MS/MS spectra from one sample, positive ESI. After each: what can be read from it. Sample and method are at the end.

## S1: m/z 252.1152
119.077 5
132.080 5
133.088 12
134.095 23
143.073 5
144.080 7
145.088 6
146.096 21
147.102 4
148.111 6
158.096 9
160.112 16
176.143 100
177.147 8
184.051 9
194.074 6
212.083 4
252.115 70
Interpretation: Formula candidates: C14H19ClNO+ (89% of fragment height). tR 853 s.

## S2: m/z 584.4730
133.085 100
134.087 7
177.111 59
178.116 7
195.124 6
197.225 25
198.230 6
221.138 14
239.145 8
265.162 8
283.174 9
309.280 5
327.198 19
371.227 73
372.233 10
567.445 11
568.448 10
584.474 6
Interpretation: Mass differences fit NH3 to 567.445. Tentative composition C30H66NO9+. Likely class: Organooxygen compounds. tR 571 s.
Possible structures for C30H62O9 [M+NH4]+ (probability): CCCCCCCCCCCCCCOCCOCCOCCOCCOCCOCCOCCOCCO, p=47% | something else, p=53%

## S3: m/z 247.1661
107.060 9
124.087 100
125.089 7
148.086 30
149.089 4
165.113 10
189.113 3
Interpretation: Tentative composition C12H19N6+. tR 856 s.

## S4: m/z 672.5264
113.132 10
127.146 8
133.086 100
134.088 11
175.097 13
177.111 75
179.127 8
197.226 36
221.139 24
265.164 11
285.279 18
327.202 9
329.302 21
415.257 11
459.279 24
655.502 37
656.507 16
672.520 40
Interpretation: Mass differences fit NH3 to 655.502. Tentatively CCCCCCCCCCCCCCOCCOCCOCCOCCOCCOCCOCCOCCOCCOCCO or a related isomer (C34H70O11, [M+NH4]+). Likely class: Organooxygen compounds. tR 570 s.
Possible structures for C34H70O11 [M+NH4]+ (probability): CCCCCCCCCCCCCCOCCOCCOCCOCCOCCOCCOCCOCCOCCOCCO, p=51% | something else, p=49%

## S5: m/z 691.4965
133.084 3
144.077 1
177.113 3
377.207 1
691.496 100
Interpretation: Likely formula C35H72O11 ([M+Na]+, ion C35H72NaO11+). Another ion of the same compound would help confirm this. tR 593 s.

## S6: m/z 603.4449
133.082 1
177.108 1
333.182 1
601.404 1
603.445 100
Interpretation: Tentative composition C31H64NaO9+. This scan alone may not settle the call. tR 600 s.

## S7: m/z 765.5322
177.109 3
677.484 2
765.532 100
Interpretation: Ion formula C38H78NaO13+; adduct and structure open. Another ion of the same compound would help confirm this. tR 567 s.

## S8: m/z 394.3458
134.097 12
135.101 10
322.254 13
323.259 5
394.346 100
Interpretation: [M+H]+ of C28H43N; best candidate, uncertain: DODPA, CC(C)(C)CC(C)(C)c1ccc(Nc2ccc(C(C)(C)CC(C)(C)C)cc2)cc1. Likely class: Benzene and substituted derivatives. tR 719 s.
Possible structures for C28H43N [M+H]+ (probability): DODPA, CC(C)(C)CC(C)(C)c1ccc(Nc2ccc(C(C)(C)CC(C)(C)C)cc2)cc1, p=70% | CCCCCC(C)(C)c1ccc(Nc2ccc(C(C)(C)CCCCC)cc2)cc1, p=12% | CCC(C)(C)C(C)(C)c1ccc(Nc2ccc(C(C)(C)C(C)(C)CC)cc2)cc1, p=4% | something else, p=14%

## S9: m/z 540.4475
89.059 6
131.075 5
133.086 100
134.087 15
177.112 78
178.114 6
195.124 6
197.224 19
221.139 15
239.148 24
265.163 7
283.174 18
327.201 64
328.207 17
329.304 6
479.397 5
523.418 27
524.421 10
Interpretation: Mass differences fit NH3 to 523.418. Likely formula C28H58O8 ([M+NH4]+, ion C28H62NO8+). Likely class: Organooxygen compounds. tR 575 s.
Possible structures for C28H58O8 [M+NH4]+ (probability): CCCCCCCCCCCCCCOCCOCCOCCOCCOCCOCCOCCO, p=51% | CCCCCCCCCCCCC(C)OCCOCCOCCOCCOCCOCCOCCO (in silico), p=3% | something else, p=46%

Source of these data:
Study organism: Homo sapiens
MS platform: maXis
Preparation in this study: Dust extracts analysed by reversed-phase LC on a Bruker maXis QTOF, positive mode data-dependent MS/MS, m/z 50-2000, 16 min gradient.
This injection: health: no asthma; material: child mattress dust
Data set: Mattress Dust
Keywords: asthma
